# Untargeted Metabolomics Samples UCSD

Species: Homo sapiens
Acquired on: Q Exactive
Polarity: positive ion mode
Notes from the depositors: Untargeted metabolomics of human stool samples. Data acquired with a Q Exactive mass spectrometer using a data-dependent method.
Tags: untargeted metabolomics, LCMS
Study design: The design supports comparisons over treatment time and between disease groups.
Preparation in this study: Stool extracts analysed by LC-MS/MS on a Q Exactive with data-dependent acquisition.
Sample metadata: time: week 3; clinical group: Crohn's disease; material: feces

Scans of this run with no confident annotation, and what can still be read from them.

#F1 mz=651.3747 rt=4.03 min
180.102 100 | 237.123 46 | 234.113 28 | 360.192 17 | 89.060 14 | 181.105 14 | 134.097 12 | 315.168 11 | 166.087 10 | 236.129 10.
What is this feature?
Fragments with one fitting formula: 166.087 C9H12NO2+, 134.097 C9H12N+, 89.060 C4H9O2+. Formula: undetermined. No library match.

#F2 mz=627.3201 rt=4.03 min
150.091 100 C9H12NO+ | 275.175 66 C16H23N2O2+ | 168.102 26 C9H14NO2+ | 293.186 25 C16H25N2O3+ | 166.069 22 C9H12NS+ | 210.058 20 C10H12NO2S+ | 126.092 18 C7H12NO+ | 168.048 15 C8H10NOS+ | 276.179 15 | 335.142 13.
Identity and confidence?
Ion formula probably C33H47N4O6S+. Estimated probability 0.81.

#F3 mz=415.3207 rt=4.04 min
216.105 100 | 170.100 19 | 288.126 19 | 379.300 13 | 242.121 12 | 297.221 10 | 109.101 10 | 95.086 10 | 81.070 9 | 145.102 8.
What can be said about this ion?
Composition C27H43O3+; not identified further. Some main peaks are unassigned, so the spectrum may be mixed.

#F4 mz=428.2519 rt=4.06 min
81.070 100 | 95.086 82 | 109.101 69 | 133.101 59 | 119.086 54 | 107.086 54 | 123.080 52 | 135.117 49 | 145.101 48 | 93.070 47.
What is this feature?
Fragments with one fitting formula: 145.101 C11H13+, 135.117 C10H15+, 133.101 C10H13+, 123.080 C8H11O+, 119.086 C9H11+, 109.101 C8H13+, 107.086 C8H11+, 95.086 C7H11+, 93.070 C7H9+, 81.070 C6H9+. Ranked ion formulas (unconfirmed): C22H35N3NaO4+ (100% of fragment height). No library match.

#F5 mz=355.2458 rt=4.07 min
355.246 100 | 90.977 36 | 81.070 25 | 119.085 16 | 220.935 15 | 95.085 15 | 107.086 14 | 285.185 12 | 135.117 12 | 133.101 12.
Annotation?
Fragments with one fitting formula: 135.117 C10H15+, 133.101 C10H13+, 119.085 C9H11+, 107.086 C8H11+, 95.085 C7H11+, 81.070 C6H9+. Formula: undetermined. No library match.

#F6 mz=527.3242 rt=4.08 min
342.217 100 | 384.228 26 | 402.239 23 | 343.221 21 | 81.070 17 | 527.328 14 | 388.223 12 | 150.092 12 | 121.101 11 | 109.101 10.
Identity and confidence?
Fragments with one fitting formula: 150.092 C9H12NO+, 121.101 C9H13+, 109.101 C8H13+, 81.070 C6H9+. Formula: undetermined. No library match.

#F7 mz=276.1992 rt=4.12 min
259.173 100 C14H27O2S+ (loss of NH3) | 93.070 32 C7H9+ | 95.086 31 C7H11+ | 83.086 30 C6H11+ | 163.148 28 C12H19+ | 107.086 27 C8H11+ | 121.101 27 C9H13+ | 69.070 27 C5H9+ | 135.117 26 C10H15+ | 67.055 24 C5H7+.
What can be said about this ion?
Ion formula probably C14H30NO2S+. Estimated probability 0.59.

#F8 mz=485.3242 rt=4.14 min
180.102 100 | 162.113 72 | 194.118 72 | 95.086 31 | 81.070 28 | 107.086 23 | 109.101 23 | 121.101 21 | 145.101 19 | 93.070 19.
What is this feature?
Fragments with one fitting formula: 162.113 C7H16NO3+, 145.101 C11H13+, 121.101 C9H13+, 109.101 C8H13+, 107.086 C8H11+, 95.086 C7H11+, 93.070 C7H9+, 81.070 C6H9+. Formula: undetermined. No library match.

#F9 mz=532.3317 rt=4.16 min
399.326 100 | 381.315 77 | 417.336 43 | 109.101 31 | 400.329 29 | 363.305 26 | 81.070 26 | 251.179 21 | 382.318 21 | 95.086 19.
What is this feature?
Ion formula probably C27H50NO7S+. Another ion of the same compound would help confirm this.

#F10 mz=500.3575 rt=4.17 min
429.300 100 C27H41O4+ (loss of H9NO3) | 260.089 55 C11H16O7+• | 188.069 38 | 447.311 29 C27H43O5+ (loss of 2 H2O + NH3) | 315.168 28 C15H25NO6+• | 430.302 28 | 81.070 28 C6H9+ | 95.086 27 C7H11+ | 159.117 25 C12H15+ | 107.086 24 C8H11+.
What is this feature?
Ion formula probably C27H50NO7+. Estimated probability 0.51.

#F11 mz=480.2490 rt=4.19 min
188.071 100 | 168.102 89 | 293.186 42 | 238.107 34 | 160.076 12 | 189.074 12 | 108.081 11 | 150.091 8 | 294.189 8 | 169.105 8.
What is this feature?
Ranked ion formulas (unconfirmed): C27H34N3O5+ (86% of fragment height). The first would be C27H33N3O5 as [M+H]+. Assuming C27H34N3O5+: fragments: 293.186 C16H25N2O3+, 238.107 C12H16NO4+, 188.071 C11H10NO2+, 168.102 C9H14NO2+, 160.076 C10H10NO+, 150.091 C9H12NO+, 108.081 C7H10N+. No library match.

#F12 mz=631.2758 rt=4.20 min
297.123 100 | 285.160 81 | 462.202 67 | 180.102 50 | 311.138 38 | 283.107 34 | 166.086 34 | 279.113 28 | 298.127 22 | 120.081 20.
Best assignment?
Fragments with one fitting formula: 120.081 C8H10N+. Formula: undetermined. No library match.

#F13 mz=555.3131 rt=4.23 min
277.089 100 C9H18NaO8+ | 555.314 22 precursor | 180.102 11 | 149.096 8 C10H13O+ | 278.092 8 | 95.085 5 C7H11+ | 275.074 5 C9H16NaO8+ | 81.070 4 C6H9+ | 185.042 4 C6H10NaO5+ | 109.101 3.
What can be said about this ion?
Ion C27H48NaO10+, likely [M+Na]+ of C27H48O10; structure open. Estimated probability 0.78.

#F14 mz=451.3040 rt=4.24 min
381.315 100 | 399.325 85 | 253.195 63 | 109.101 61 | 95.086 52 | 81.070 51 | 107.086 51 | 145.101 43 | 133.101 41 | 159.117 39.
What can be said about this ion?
Fragments with one fitting formula: 159.117 C12H15+, 145.101 C11H13+, 133.101 C10H13+, 109.101 C8H13+, 107.086 C8H11+, 95.086 C7H11+, 81.070 C6H9+. Formula: undetermined. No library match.

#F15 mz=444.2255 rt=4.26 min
202.084 100 C10H13NNaO2+ | 444.225 78 precursor | 148.073 37 C7H11NNaO+ | 315.168 36 C16H24N2NaO3+ | 130.065 17 C9H8N+ | 327.168 15 C17H24N2NaO3+ | 95.086 14 C7H11+ | 81.070 13 C6H9+ | 203.088 13 | 114.091 12 C6H12NO+.
What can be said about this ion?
Ion formula probably C25H31N3NaO3+. This scan alone may not settle the call. Estimated probability 0.86.

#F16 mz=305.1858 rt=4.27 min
180.102 100 C10H14NO2+ | 90.977 14 | 181.105 13 | 149.096 6 C10H13O+ | 126.092 5 C7H12NO+ | 83.086 5 C6H11+ | 182.118 4 | 138.092 3 | 275.209 2 | 81.070 2.
Best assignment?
Ion formula probably C17H25N2O3+. This scan alone may not settle the call. Estimated probability 0.74.

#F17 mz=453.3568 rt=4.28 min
109.101 100 C8H13+ | 211.169 86 C13H23O2+ | 81.070 75 C6H9+ | 381.315 74 C27H41O+ (loss of H8O4) | 95.085 59 C7H11+ | 127.112 56 C8H15O+ | 107.086 49 C8H11+ | 103.039 48 C4H7O3+ | 399.326 44 C27H43O2+ (loss of 3 H2O) | 93.070 43 C7H9+.
Annotation?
Tentatively 5beta-Bufol, CC(CCCC(C)(O)CO)C1CCC2C3C(O)CC4CC(O)CCC4(C)C3CC(O)C12C or a related isomer (C27H48O5, [M+H]+). Likely class: Steroids and steroid derivatives. Estimated probability 0.53.

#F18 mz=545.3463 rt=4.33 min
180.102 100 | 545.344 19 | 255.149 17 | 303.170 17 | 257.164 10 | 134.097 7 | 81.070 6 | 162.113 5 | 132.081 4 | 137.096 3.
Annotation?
Fragments with one fitting formula: 134.097 C9H12N+, 81.070 C6H9+. Formula: undetermined. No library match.

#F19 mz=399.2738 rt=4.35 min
81.070 100 C6H9+ | 381.314 62 | 85.065 50 C5H9O+ | 133.101 49 C10H13+ | 95.086 47 C7H11+ | 109.101 47 C8H13+ | 107.086 45 C8H11+ | 99.080 43 C6H11O+ | 145.101 41 C11H13+ | 93.070 40 C7H9+.
Which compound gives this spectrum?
Ion C22H39O6+, likely [M+H]+ of C22H38O6; structure open. Estimated probability 0.82.

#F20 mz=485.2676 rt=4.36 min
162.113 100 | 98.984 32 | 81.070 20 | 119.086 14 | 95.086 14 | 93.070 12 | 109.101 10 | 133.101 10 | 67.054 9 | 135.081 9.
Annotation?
Fragments with one fitting formula: 162.113 C7H16NO3+, 135.081 C9H11O+, 133.101 C10H13+, 119.086 C9H11+, 109.101 C8H13+, 95.086 C7H11+, 93.070 C7H9+, 81.070 C6H9+, 67.054 C5H7+. Formula: undetermined. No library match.

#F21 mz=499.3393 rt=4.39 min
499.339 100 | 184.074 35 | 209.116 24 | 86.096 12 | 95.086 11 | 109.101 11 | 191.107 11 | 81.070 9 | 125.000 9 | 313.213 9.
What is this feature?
Fragments with one fitting formula: 109.101 C8H13+, 95.086 C7H11+, 86.096 C5H12N+, 81.070 C6H9+. Formula: undetermined. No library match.

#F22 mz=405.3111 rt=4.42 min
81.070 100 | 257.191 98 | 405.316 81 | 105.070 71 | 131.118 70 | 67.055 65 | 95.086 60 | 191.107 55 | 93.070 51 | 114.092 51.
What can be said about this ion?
Ranked ion formulas (unconfirmed): C24H41N2O3+ (100% of fragment height). The first would be C24H40N2O3 as [M+H]+. Assuming C24H41N2O3+: fragments: 257.191 C18H25O+, 191.107 C12H15O2+, 131.118 C6H15N2O+, 114.092 C6H12NO+, 105.070 C8H9+, 95.086 C7H11+, 93.070 C7H9+, 81.070 C6H9+, 67.055 C5H7+. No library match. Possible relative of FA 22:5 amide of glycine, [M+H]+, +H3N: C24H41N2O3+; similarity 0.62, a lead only.

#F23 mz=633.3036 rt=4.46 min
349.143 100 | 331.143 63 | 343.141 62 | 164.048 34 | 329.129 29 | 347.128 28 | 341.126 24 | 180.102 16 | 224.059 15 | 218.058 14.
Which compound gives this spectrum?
Formula: undetermined. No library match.

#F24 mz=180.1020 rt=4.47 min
180.102 100 precursor | 111.968 16 | 138.092 13 C8H12NO+ (loss of C2H2O) | 120.081 10 C8H10N+ (loss of C2H4O2) | 121.089 6 C8H11N+• | 139.963 5 | 162.091 5 C10H12NO+ (loss of H2O) | 136.112 3 C9H14N+ (loss of CO2) | 112.967 3 | 129.979 2.
Best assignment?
Ion formula probably C10H14NO2+. Estimated probability 0.56.

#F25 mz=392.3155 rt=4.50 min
149.023 100 C8H5O3+ | 268.133 49 | 356.294 23 C24H38NO+ (loss of 2 H2O) | 327.268 20 C23H35O+ (loss of CH7NO2) | 150.027 19 | 355.263 19 | 215.179 17 C16H23+ | 147.117 16 C11H15+ | 71.086 16 C5H11+ | 309.258 16 C23H33+ (loss of CH9NO3).
What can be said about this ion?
Ion C24H42NO3+, likely [M+H]+ of C24H41NO3; structure open. Likely class: Steroids and steroid derivatives. Estimated probability 0.72.
Structure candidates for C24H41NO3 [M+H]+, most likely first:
CC(CCC(N)=O)C1CCC2C3CCC4CC(O)CCC4(C)C3CC(O)C12C: 0.27
CC(CCC(N)=O)C1CCC2C3C(O)CC4CC(O)CCC4(C)C3CCC12C: 0.07
other: 0.66

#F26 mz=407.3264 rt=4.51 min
114.091 100 C6H12NO+ | 131.118 67 C6H15N2O+ | 355.263 33 | 373.273 24 | 72.081 19 C4H10N+ | 259.206 18 C18H27O+ | 327.268 17 C23H35O+ (loss of CH8N2O2) | 115.087 14 C5H11N2O+ | 309.257 12 C23H33+ (loss of CH10N2O3) | 147.117 12 C11H15+.
Annotation?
Composition C24H43N2O3+; not identified further. This scan alone may not settle the call. Estimated probability 0.90.

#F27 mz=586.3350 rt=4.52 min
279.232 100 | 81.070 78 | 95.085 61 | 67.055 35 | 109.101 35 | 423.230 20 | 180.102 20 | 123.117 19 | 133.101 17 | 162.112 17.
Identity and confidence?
Fragments with one fitting formula: 162.112 C7H16NO3+, 133.101 C10H13+, 123.117 C9H15+, 109.101 C8H13+, 95.085 C7H11+, 81.070 C6H9+, 67.055 C5H7+. Ranked ion formulas (unconfirmed): C26H53NO11P+ (96% of fragment height); C31H49NNaO8+ (96% of fragment height). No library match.

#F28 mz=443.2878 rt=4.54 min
443.288 100 precursor | 151.075 20 C9H11O2+ | 191.107 7 C12H15O2+ | 95.086 5 C7H11+ | 109.101 4 C8H13+ | 81.070 3 C6H9+ | 107.085 2 C8H11+ | 153.100 2 C6H14N2NaO+ | 149.096 2 C10H13O+ | 425.306 2.
Identity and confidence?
Ion C24H40N2NaO4+, likely [M+Na]+ of C24H40N2O4; structure open. Another ion of the same compound would help confirm this. Estimated probability 0.75.

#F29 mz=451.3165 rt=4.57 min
381.315 100 | 399.326 89 | 70.065 74 C4H8N+ | 95.086 71 C7H11+ | 81.070 70 C6H9+ | 109.101 68 C8H13+ | 137.060 62 C8H9O2+ | 177.091 45 C11H13O2+ | 126.092 36 C7H12NO+ | 211.149 35 C16H19+.
What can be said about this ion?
Ion formula probably C25H43N2O5+. Estimated probability 0.79.

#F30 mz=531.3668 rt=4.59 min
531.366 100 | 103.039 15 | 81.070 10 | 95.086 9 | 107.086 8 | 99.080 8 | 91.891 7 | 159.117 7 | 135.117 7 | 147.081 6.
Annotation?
Fragments with one fitting formula: 159.117 C12H15+, 135.117 C10H15+, 107.086 C8H11+, 103.039 C4H7O3+, 99.080 C6H11O+, 95.086 C7H11+, 81.070 C6H9+. Formula: undetermined. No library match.

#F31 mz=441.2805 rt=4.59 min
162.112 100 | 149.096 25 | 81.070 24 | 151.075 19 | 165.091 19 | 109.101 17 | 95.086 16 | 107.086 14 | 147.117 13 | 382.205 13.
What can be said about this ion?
Fragments with one fitting formula: 162.112 C7H16NO3+, 149.096 C10H13O+, 147.117 C11H15+, 109.101 C8H13+, 107.086 C8H11+, 95.086 C7H11+, 81.070 C6H9+. Ranked ion formulas (unconfirmed): C19H41N2O9+ (95% of fragment height). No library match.

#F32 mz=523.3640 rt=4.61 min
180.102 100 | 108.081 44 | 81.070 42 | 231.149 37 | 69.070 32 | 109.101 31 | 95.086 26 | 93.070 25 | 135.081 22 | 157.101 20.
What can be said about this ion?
Fragments with one fitting formula: 157.101 C12H13+, 135.081 C9H11O+, 109.101 C8H13+, 108.081 C7H10N+, 95.086 C7H11+, 93.070 C7H9+, 81.070 C6H9+, 69.070 C5H9+. Ranked ion formulas (unconfirmed): C31H47N4O3+ (96% of fragment height). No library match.

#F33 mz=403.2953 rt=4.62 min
403.295 100 precursor | 114.091 84 C6H12NO+ | 81.070 42 C6H9+ | 175.075 39 C11H11O2+ | 131.118 39 C6H15N2O+ | 147.080 36 C10H11O+ | 273.185 33 C18H25O2+ | 67.054 27 C5H7+ | 344.258 25 C22H34NO2+ (loss of C2H5NO) | 72.081 25 C4H10N+.
What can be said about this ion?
Ion formula probably C24H39N2O3+. Estimated probability 0.52.

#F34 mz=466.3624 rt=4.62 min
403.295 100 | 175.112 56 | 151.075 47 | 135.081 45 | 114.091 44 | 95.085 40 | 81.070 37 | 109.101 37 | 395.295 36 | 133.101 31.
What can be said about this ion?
Fragments with one fitting formula: 135.081 C9H11O+, 133.101 C10H13+, 114.091 C6H12NO+, 109.101 C8H13+, 95.085 C7H11+, 81.070 C6H9+. Formula: undetermined. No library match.
